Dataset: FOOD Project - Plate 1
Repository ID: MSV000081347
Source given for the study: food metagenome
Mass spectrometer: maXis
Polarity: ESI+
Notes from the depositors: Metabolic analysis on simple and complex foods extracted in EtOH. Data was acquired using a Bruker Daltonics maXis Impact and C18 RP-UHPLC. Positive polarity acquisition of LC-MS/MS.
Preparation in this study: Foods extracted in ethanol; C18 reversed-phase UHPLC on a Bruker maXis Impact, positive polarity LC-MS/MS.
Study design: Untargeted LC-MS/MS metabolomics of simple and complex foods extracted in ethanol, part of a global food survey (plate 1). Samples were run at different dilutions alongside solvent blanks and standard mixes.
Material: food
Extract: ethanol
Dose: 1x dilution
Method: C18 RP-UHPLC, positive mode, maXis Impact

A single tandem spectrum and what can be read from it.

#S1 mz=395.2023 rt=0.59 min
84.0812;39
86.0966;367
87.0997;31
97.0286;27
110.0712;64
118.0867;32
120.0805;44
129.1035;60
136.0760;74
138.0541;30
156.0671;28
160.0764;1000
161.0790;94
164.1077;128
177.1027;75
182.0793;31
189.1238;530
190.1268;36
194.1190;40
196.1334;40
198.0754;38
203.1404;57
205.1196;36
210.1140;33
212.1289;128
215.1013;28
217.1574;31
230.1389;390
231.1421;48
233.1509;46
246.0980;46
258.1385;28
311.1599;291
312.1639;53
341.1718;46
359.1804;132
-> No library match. Formula candidates: C16H31N2O9+, score 0.53. Top candidate: [M+H]+ of C16H30N2O9. Assuming C16H31N2O9+: peaks explained: 230.1389 C11H20NO4+, 189.1238 C8H17N2O3+, 160.0764 C10H10NO+, 86.0966 C5H12N+. Neutral losses: 2 H2O to 359.1804.
